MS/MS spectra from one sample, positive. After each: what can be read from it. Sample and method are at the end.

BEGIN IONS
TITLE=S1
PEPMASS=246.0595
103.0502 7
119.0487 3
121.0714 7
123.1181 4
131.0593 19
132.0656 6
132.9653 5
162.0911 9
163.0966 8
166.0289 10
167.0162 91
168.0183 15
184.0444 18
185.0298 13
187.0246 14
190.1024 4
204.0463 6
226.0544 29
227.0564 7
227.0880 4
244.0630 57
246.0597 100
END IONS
[M+H]+ of C10H12FNO3S, probably 4-(2-acetamidoethyl)benzenesulfonyl fluoride, CC(=O)NCCc1ccc(S(=O)(=O)F)cc1. Likely class: Benzene and substituted derivatives. (p = 0.71). Eluted at 209 s.
Peaks:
- 162.0911 C10H12NO+ (HFO2S lost)
- 166.0289 C8H5FNO2+ (C2H8OS lost)
- 185.0298 C8H8FNOS+•
- 226.0544 C10H12NO3S+ (HF lost)
- 246.0597 C10H13FNO3S+ precursor
Structure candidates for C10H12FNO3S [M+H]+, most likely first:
- 4-(2-acetamidoethyl)benzenesulfonyl fluoride, CC(=O)NCCc1ccc(S(=O)(=O)F)cc1, p=0.71
- none of these, p=0.29

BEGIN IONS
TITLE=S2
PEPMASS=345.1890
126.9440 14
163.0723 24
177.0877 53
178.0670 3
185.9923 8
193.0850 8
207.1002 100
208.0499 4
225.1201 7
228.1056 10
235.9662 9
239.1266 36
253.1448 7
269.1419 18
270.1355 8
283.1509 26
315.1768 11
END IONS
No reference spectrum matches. Ranked ion formulas (unconfirmed): C15H30NaO7+ (62% of fragment height). Precursor loses CH2O to 315.1768. Eluted at 208 s.

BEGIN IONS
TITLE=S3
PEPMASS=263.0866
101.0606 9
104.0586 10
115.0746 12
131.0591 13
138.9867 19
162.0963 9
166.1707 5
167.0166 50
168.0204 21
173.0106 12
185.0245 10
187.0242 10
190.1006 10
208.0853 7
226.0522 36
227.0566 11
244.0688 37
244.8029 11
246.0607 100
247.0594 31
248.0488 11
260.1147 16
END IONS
[M+NH4]+ of C10H12FNO3S, probably 4-(2-acetamidoethyl)benzenesulfonyl fluoride, CC(=O)NCCc1ccc(S(=O)(=O)F)cc1. (p = 0.71). Eluted at 215 s.
Peaks:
- 101.0606 C5H9O2+
- 115.0746 C6H11O2+
- 138.9867 C3H4FO3S+
- 244.0688 C10H13FN2O2S+•
- 246.0607 C10H13FNO3S+ (NH3 lost)
Structure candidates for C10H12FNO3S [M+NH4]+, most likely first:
- 4-(2-acetamidoethyl)benzenesulfonyl fluoride, CC(=O)NCCc1ccc(S(=O)(=O)F)cc1, p=0.71
- none of these, p=0.29

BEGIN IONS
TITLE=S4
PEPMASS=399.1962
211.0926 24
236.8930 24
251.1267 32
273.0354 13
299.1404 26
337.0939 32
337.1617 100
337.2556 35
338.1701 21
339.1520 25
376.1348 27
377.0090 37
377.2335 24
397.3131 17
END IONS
Tentative composition C14H28N6NaO6+. Another ion of the same compound would help confirm this. Much of the strong signal is not assigned to this ion. Eluted at 226 s.

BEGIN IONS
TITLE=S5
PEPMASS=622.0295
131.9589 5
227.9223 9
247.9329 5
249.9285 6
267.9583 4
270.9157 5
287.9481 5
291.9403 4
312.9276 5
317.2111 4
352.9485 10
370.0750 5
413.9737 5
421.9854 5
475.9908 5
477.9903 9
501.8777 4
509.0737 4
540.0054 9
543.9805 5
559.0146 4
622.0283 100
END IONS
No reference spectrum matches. No confident formula. Precursor loses C6H6 to 543.9805. Eluted at 218 s.

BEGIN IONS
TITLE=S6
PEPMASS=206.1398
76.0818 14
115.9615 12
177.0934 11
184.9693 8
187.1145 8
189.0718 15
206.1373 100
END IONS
Tentative composition C9H20NO4+. This scan alone may not settle the call. Eluted at 205 s.

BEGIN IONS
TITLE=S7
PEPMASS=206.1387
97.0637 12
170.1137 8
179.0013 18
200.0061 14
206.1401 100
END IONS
Tentative composition C9H20NO4+. Eluted at 210 s.

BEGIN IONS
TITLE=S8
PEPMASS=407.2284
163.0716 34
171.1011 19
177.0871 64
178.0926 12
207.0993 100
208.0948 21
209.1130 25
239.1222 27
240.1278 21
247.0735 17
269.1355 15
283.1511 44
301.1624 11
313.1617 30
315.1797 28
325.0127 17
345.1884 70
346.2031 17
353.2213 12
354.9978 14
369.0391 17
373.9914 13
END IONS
Tentative composition C15H31N6O7+. (p = 0.63). Eluted at 221 s.
Peaks:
- 171.1011 C9H15O3+
- 207.0993 C8H11N6O+
- 269.1355 C9H21N2O7+
- 283.1511 C10H23N2O7+
- 301.1624 C11H21N6O4+
- 313.1617 C12H21N6O4+ (C3H10O3 lost)
- 315.1797 C14H25N3O5+•
- 345.1884 C13H25N6O5+ (C2H6O2 lost)
Structure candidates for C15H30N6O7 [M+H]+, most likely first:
- COCOCN(COC)c1nc(N(CO)COC)nc(N(COC)COC)n1, p=0.26
- none of these, p=0.74

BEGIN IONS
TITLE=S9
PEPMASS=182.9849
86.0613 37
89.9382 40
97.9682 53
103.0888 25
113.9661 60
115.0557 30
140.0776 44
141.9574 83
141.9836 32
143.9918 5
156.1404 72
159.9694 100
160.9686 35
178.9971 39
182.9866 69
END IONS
Likely inorganic or metal-containing ion. This scan alone may not settle the call. (p = 0.78). Eluted at 225 s.

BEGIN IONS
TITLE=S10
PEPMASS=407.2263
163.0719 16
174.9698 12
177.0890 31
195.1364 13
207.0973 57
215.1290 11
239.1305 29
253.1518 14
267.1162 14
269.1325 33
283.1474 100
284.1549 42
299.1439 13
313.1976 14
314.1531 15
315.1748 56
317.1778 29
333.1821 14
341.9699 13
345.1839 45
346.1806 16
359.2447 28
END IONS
Tentative composition C15H31N6O7+. This scan alone may not settle the call. (p = 0.74). Eluted at 219 s.
Peaks:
- 177.0890 C7H9N6+
- 284.1549 C8H22N5O6+
- 317.1778 C8H25N6O7+ (C7H6 lost)
Structure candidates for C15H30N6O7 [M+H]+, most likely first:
- COCOCN(COC)c1nc(N(CO)COC)nc(N(COC)COC)n1, p=0.31
- none of these, p=0.69

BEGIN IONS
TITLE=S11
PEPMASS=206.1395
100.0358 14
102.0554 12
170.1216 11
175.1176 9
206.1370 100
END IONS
Tentative composition C9H20NO4+. Eluted at 221 s.

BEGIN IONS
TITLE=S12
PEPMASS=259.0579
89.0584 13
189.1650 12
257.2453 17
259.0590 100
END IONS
Tentative composition C12H12NaO5+. Another ion of the same compound would help confirm this. Eluted at 209 s.

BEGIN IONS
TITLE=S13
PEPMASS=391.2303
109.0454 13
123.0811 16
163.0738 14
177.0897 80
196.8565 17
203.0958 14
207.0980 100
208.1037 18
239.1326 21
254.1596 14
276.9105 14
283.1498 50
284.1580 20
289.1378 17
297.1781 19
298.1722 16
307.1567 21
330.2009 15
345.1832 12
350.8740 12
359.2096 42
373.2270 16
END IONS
[M+H]+ of C15H30N6O6, probably Hexa(methoxymethyl)melamine, COCN(COC)c1nc(N(COC)COC)nc(N(COC)COC)n1. (p = 0.75). Eluted at 226 s.
Peaks:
- 123.0811 C8H11O+
- 163.0738 C8H9N3O+•
- 284.1580 C8H22N5O6+
- 297.1781 C10H25N4O6+ (C5H6N2 lost)
- 298.1722 C9H24N5O6+ (C6H7N lost)
Structure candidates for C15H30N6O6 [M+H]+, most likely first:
- Hexa(methoxymethyl)melamine, COCN(COC)c1nc(N(COC)COC)nc(N(COC)COC)n1, p=0.75
- none of these, p=0.25

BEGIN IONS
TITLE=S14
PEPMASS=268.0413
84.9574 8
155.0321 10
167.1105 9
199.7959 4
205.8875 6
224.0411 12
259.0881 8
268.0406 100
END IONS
The ion is C10H12FNNaO3S+. Another ion of the same compound would help confirm this. Eluted at 210 s.

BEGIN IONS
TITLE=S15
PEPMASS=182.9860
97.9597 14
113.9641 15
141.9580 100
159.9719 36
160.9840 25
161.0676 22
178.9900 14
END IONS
Likely inorganic or metal-containing ion. (p = 0.80). Eluted at 215 s.

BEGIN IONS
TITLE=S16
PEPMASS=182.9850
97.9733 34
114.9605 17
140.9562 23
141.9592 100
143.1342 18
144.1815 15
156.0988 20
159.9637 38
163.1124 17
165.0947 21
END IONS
Likely inorganic or metal-containing ion. This scan alone may not settle the call. (p = 0.78). Eluted at 220 s.

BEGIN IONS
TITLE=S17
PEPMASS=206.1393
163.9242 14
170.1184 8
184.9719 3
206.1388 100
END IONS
Tentative composition C9H20NO4+. This scan alone may not settle the call. Eluted at 208 s.

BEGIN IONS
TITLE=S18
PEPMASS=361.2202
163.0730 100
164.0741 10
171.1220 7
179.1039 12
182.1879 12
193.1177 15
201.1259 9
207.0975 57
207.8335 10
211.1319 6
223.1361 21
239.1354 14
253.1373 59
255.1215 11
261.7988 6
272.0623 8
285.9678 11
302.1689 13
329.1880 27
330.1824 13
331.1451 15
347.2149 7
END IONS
Likely formula C14H28N6O5 ([M+H]+, ion C14H29N6O5+). This scan alone may not settle the call. (p = 0.76). Eluted at 222 s.
Peaks:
- 163.0730 C6H7N6+
- 179.1039 C7H11N6+
- 193.1177 C7H17N2O4+
- 207.0975 C7H15N2O5+
- 239.1354 C7H19N4O5+
Structure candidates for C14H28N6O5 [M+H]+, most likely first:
- CCN(COC)c1nc(N(CO)COC)nc(N(COC)COC)n1, p=0.07
- COCN(COC)c1nc(N(C)CCO)nc(N(COC)COC)n1, p=0.03
- COCN(C)c1nc(N(CCO)COC)nc(N(COC)COC)n1, p=0.03
- COCN(C)c1nc(N(CCO)COC)nc(N(CCO)COC)n1, p=0.03
- none of these, p=0.84

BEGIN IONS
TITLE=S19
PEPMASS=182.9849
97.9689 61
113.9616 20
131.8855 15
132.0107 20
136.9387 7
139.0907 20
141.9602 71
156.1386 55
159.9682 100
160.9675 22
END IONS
Likely inorganic or metal-containing ion. (p = 0.80). Eluted at 207 s.

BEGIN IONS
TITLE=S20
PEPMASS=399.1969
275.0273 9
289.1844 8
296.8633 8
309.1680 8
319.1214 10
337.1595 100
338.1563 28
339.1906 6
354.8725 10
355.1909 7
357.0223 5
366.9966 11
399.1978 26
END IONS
[M+Na]+ of C14H28N6O6, probably COCN(CO)c1nc(N(COC)COC)nc(N(COC)COC)n1. Another ion of the same compound would help confirm this. (p = 0.73). Eluted at 208 s.
Peaks:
- 289.1844 C10H26N4NaO4+
- 309.1680 C13H21N6O3+ (CH7NaO3 lost)
- 338.1563 C13H23N4NaO5+•
- 399.1978 C14H28N6NaO6+ precursor

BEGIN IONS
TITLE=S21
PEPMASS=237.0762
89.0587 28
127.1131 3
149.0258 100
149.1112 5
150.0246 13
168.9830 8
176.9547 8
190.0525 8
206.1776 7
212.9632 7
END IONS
The ion is C12H13O5+. This scan alone may not settle the call. Much of the strong signal is not assigned to this ion. Eluted at 210 s.

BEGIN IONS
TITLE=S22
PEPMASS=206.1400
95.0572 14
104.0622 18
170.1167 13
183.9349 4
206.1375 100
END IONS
Tentative composition C9H20NO4+. This scan alone may not settle the call. (p = 0.87). Eluted at 219 s.
Peaks:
- 104.0622 C8H8+•
- 170.1167 C9H16NO2+ (2 H2O lost)
- 206.1375 C9H20NO4+ precursor

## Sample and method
Source: Homo sapiens
Acquired on: maXis
Material: saliva
Dentition stage: Primary
Extract: methanol-water (4:1)
Method: C18 reverse phase, ESI positive, maXis
Clinical group: healthy, caries free
Title: Children Saliva
